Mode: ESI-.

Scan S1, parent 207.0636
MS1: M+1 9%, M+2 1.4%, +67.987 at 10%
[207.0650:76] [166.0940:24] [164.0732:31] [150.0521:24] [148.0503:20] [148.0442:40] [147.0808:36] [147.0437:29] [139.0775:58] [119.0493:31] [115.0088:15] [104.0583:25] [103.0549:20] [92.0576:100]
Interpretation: Composition C9H12NaO4-; not identified further. Another ion of the same compound would help confirm this. Some main peaks are unassigned, so the spectrum may be mixed. Observed at 197 s. Energy setting: 15.

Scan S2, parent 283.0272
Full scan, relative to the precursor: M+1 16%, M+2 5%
[269.1421:5] [207.1020:26] [207.0642:5] [204.0742:19] [203.0714:100][C12H11O3- (loss of SO3)] [188.0479:22] [188.0441:13] [187.0402:6][C11H7O3- (loss of CH4O3S)] [161.0616:12][C10H9O2-] [160.0527:17] [159.0446:5][C10H7O2-] [137.0256:8][C7H5O3-] [131.9016:5] [131.0845:5]
Interpretation: Tentative composition C12H11O6S-. This scan alone may not settle the call. Observed at 200 s. Energy setting: 15.

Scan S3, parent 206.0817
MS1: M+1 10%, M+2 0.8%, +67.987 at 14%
[204.1093:9] [163.0790:10] [135.0430:19] [119.0469:12] [115.0544:14][C9H7- (loss of C2H5NO3)] [88.0403:100][C3H6NO2-]
Interpretation: Tentative composition C11H12NO3-. Observed at 200 s. Energy setting: 15.
Structure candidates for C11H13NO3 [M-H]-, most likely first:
- phenylacetylalanine, CC(NC(=O)Cc1ccccc1)C(=O)O: 23%
- phenylacetyl-beta-alanine, O=C(O)CCNC(=O)Cc1ccccc1: 6%
- 2-[methyl-(2-phenylacetyl)amino]acetic acid, CN(CC(=O)O)C(=O)Cc1ccccc1: 3%
- other: 68%

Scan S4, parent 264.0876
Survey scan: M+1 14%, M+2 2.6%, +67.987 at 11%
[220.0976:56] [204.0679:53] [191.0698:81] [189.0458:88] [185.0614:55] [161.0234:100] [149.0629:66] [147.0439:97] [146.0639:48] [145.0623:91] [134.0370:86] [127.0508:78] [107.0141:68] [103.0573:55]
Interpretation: Tentative composition C13H14NO5-. Some main peaks are unassigned, so the spectrum may be mixed. Observed at 203 s. Energy setting: 15.

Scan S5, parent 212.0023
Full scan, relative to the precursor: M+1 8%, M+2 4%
[212.0010:9][C8H6NO4S- (precursor)] [171.0831:5] [169.0656:24] [143.0524:7] [137.8397:5] [134.0483:6] [134.0395:7] [133.0441:9] [132.0455:100][C8H6NO- (loss of SO3)] [113.9435:6] [105.0536:16] [104.0492:9] [69.0341:7] [65.9961:7]
Interpretation: Likely formula C8H7NO4S ([M-H]-, ion C8H6NO4S-). Observed at 205 s. Energy setting: 15.

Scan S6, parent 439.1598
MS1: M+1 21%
[263.1296:4][C15H19O4-] [220.1449:5] [219.1389:36][C14H19O2-] [204.1156:17] [203.1067:8][C13H15O2-] [201.1292:12][C14H17O-] [154.0953:12] [153.0924:100][C9H13O2-] [148.0515:5] [138.0687:13] [122.0370:4] [113.0241:14][C5H5O3-] [85.0287:10][C4H5O2-]
Interpretation: Likely formula C21H28O10 ([M-H]-, ion C21H27O10-). Observed at 207 s. Energy setting: 15.
Structure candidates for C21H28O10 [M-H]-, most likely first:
- CC(C=CC1(O)C(C)=CC(=O)CC1(C)C)=CC(=O)OC1OC(C(=O)O)C(O)C(O)C1O (in silico): 15%
- other: 85%

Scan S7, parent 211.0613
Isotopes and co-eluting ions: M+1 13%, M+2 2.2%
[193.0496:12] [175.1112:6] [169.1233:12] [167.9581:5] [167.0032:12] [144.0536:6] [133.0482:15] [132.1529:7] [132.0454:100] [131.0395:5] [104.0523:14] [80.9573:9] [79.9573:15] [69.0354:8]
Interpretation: Tentative composition C10H11O5-. This scan alone may not settle the call. Some main peaks are unassigned, so the spectrum may be mixed. Observed at 208 s. Energy setting: 15.

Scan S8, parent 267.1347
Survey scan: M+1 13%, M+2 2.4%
[231.0976:15] [191.0698:41] [166.0625:18] [157.1229:15][C9H17O2-] [156.8873:16] [145.0673:17][C10H9O-] [145.0613:100][C5H9N2O3-] [141.0541:15] [137.0237:17][C7H5O3-] [134.0370:15] [127.0508:90][C5H7N2O2-] [121.0306:21][C7H5O2-] [109.0404:23][C5H5N2O-] [84.0479:26]
Interpretation: Tentative composition C13H19N2O4-. Class: Carboxylic acids and derivatives. Observed at 208 s. Energy setting: 15.

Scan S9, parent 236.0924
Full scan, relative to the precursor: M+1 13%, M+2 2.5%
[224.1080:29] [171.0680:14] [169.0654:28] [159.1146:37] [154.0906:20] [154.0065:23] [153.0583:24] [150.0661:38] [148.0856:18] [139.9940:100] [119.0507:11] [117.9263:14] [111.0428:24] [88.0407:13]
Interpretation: Composition C12H14NO4-; not identified further. This scan alone may not settle the call. Some main peaks are unassigned, so the spectrum may be mixed. Observed at 212 s. Energy setting: 15.

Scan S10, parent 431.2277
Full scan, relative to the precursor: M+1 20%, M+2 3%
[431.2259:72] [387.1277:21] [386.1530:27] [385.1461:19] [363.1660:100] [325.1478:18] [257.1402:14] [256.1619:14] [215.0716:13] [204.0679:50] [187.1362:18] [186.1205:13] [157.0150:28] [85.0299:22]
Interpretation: Precursor loses C5H8 to 363.1660. Observed at 212 s. Energy setting: 15.

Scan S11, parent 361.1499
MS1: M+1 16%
[361.1503:100][C16H25O9- (precursor)] [358.3436:8] [187.1343:10][C10H19O3-] [185.1184:65][C10H17O3-] [175.0258:10][C6H7O6-] [167.1089:15][C10H15O2-] [155.1062:10] [116.0111:6] [113.0247:30][C5H5O3-] [99.0094:7][C4H3O3-] [95.0139:9][C5H3O2-] [87.0089:8][C3H3O3-] [85.0294:11][C4H5O2-] [75.0081:7][C2H3O3-]
Interpretation: Likely formula C16H26O9 ([M-H]-, ion C16H25O9-). Observed at 215 s. Energy setting: 15.

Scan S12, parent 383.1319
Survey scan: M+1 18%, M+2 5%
[383.1312:100][C16H24NaO9- (precursor)] [266.1122:3] [265.1060:13][C12H18NaO5-] [249.1104:5][C12H18NaO4-] [247.1317:4][C13H20NaO3-] [219.1003:11][C11H16NaO3-] [207.1008:10][C10H16NaO3-] [189.0907:9] [171.0835:3] [167.1077:27][C10H15O2-] [152.0161:4] [113.0232:10] [85.0296:4][C4H5O2-] [71.0141:4][C3H3O2-]
Interpretation: Likely formula C16H26O9 ([M+Na-2H]-, ion C16H24NaO9-). Another ion of the same compound would help confirm this. Observed at 215 s. Energy setting: 15.

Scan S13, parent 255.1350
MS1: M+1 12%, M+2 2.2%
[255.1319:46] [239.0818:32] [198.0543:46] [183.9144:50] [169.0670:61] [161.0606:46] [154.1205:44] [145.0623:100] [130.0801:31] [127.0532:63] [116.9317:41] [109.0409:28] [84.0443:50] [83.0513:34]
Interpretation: Tentative composition C12H19N2O4-. The call may need more than this one scan. Observed at 216 s. Energy setting: 15.

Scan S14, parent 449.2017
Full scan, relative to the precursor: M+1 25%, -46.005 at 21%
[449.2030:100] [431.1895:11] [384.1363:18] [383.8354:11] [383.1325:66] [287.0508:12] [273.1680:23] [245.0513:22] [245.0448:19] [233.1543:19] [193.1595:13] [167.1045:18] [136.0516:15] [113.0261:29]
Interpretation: Precursor loses H2O to 431.1895, C6H8O6 to 273.1680. Observed at 217 s. Energy setting: 15.

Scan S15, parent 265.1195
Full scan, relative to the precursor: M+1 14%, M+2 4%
[261.1381:25] [243.1077:23] [223.1102:100][C11H15N2O3- (loss of C2H2O)] [223.0972:61][C12H15O4- (loss of CH2N2)] [208.0752:23] [203.0332:37] [191.0361:33][C10H7O4- (loss of C3H10N2)] [173.0956:23] [163.1704:19] [135.0788:18][C4H11N2O3-] [121.0669:36][C8H9O-] [94.0286:42][C5H4NO-] [71.0132:29][C3H3O2-] [58.8981:18]
Interpretation: Likely formula C13H18N2O4 ([M-H]-, ion C13H17N2O4-). This scan alone may not settle the call. Observed at 219 s. Energy setting: 15.
Structure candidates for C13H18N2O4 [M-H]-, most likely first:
- CC(=O)NC(CCCCn1cccc1C=O)C(=O)O (in silico): 17%
- CC(=O)NC(CCCCn1ccccc1=O)C(=O)O (in silico): 3%
- other: 80%

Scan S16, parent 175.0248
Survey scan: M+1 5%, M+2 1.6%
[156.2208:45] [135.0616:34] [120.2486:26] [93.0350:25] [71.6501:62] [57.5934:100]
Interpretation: Tentative composition C6H7O6-. May be an in-source fragment. Some main peaks are unassigned, so the spectrum may be mixed. Observed at 221 s. Energy setting: 15.

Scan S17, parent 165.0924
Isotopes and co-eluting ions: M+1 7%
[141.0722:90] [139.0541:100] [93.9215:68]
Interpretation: Composition C10H13O2-; not identified further. This scan alone may not settle the call. Some main peaks are unassigned, so the spectrum may be mixed. Observed at 222 s. Energy setting: 15.

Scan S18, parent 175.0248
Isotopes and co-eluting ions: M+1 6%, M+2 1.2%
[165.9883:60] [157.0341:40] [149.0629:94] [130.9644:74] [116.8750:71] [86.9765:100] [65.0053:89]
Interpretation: Tentative composition C6H7O6-. Some main peaks are unassigned, so the spectrum may be mixed. Observed at 227 s. Energy setting: 15.

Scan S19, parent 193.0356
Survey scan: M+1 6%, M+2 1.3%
[163.0412:46] [135.0825:44] [113.0250:94][C5H5O3- (loss of CH4O4)] [91.0590:31] [73.0300:100][C3H5O2-]
Interpretation: Likely formula C6H10O7 ([M-H]-, ion C6H9O7-). Observed at 248 s. Energy setting: 15.
Structure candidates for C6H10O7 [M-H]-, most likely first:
- Glucuronic acid, O=C(O)C1OC(O)C(O)C(O)C1O: 32%
- beta-fructuronic acid, O=C(O)C1OC(O)(CO)C(O)C1O: 5%
- 3,4,5,6-tetrahydroxy-6-(hydroxymethyl)oxan-2-one, O=C1OC(O)(CO)C(O)C(O)C1O: 4%
- other: 59%

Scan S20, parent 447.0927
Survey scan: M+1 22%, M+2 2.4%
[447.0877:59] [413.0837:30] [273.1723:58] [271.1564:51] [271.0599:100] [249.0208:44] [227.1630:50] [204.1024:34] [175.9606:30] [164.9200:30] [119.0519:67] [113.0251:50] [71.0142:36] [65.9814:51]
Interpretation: Likely formula C21H20O11 ([M-H]-, ion C21H19O11-). Some main peaks are unassigned, so the spectrum may be mixed. Observed at 256 s. Energy setting: 15.

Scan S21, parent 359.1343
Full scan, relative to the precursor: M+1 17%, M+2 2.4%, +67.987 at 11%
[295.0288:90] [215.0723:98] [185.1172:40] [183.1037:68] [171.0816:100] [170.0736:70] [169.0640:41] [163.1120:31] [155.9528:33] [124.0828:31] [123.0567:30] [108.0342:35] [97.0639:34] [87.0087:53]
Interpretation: Tentative composition C16H23O9-. Some main peaks are unassigned, so the spectrum may be mixed. Observed at 257 s. Energy setting: 15.

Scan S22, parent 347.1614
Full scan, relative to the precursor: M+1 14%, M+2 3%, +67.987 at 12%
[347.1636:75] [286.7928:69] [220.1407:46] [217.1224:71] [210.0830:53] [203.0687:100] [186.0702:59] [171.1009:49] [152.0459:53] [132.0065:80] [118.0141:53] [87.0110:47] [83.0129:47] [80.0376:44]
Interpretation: Tentative composition C16H25O8-. The selected precursor is its M+2 isotope peak. Observed at 257 s. Energy setting: 15.

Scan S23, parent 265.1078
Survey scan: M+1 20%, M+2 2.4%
[247.8169:8] [247.1016:9] [227.9576:11] [224.1792:7] [221.1153:8] [212.0467:10] [188.0769:8] [187.0740:12] [185.0596:51][C12H9O2- (loss of C2H8O3)] [178.0916:10] [163.0752:100][C10H11O2-] [160.0791:11] [160.0550:9] [119.0875:23][C9H11-]
Interpretation: Likely formula C14H18O5 ([M-H]-, ion C14H17O5-). Observed at 261 s. Energy setting: 15.

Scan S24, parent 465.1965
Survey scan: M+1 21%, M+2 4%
[465.1964:100][C20H33O12- (precursor)] [401.1846:5][C19H29O9- (loss of CH2O2 + H2O)] [345.1552:41][C16H25O8-] [343.8961:7] [329.1346:5] [292.2018:5] [245.0774:6] [223.0955:9] [175.0237:8][C6H7O6-] [113.0246:13][C5H5O3-] [113.0191:5] [96.9604:6] [85.0290:12][C4H5O2-] [75.0074:5]
Interpretation: Tentative composition C20H33O12-. Observed at 262 s. Energy setting: 15.

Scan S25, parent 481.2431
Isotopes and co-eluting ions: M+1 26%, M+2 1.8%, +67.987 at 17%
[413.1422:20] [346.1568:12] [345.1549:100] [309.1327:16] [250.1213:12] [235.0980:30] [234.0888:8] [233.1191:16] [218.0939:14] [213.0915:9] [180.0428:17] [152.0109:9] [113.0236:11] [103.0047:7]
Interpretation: Formula candidates: C25H37O9- (90% of fragment height). Top candidate: [M-H]- of C25H38O9. Assuming C25H37O9-: fragment formulas: 345.1549 C16H25O8-, 309.1327 C16H21O6-, 235.0980 C13H15O4-, 233.1191 C14H17O3-, 213.0915 C14H13O2-, 113.0236 C5H5O3-, 103.0047 C3H3O4-. Observed at 262 s. Energy setting: 15.

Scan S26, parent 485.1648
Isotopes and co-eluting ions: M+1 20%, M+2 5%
[485.1658:50][C22H29O12- (precursor)] [309.1346:35][C16H21O6-] [265.1445:35][C15H21O4-] [250.1207:64] [235.0971:100][C13H15O4-] [234.0892:20] [233.1179:60][C14H17O3-] [218.0947:61] [181.0497:17][C9H9O4-] [180.0429:43] [167.0349:51][C8H7O4-] [152.0112:19] [113.0244:26][C5H5O3-] [85.0298:24][C4H5O2-]
Interpretation: Likely formula C22H30O12 ([M-H]-, ion C22H29O12-). Observed at 263 s. Energy setting: 15.

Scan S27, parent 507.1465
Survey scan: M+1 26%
[507.1473:71][C22H28NaO12- (precursor)] [332.1194:13] [331.1161:63][C16H20NaO6-] [317.0979:22] [316.0922:100] [315.0853:12] [302.0737:15] [301.0688:95][C14H14NaO6-] [300.0612:11] [285.0753:8] [257.0781:13][C13H14NaO4-] [249.1118:7] [234.0892:27] [179.0320:5][C7H8NaO4-]
Interpretation: Likely formula C22H30O12 ([M+Na-2H]-, ion C22H28NaO12-). Another ion of the same compound would help confirm this. Observed at 265 s. Energy setting: 15.

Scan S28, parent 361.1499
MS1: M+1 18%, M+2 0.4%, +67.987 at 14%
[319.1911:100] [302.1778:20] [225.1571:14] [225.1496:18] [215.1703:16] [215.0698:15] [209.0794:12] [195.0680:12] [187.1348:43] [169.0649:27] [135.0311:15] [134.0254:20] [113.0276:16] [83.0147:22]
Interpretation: Unknown. Observed at 270 s. Energy setting: 15.

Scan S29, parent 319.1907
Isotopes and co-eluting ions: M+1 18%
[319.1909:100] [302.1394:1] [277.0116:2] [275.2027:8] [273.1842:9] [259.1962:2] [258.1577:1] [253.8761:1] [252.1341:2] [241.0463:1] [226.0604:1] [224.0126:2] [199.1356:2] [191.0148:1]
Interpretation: Tentative composition C19H27O4-. Observed at 273 s. Energy setting: 15.

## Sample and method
Acquired on: Waters SYNAPT G2-S
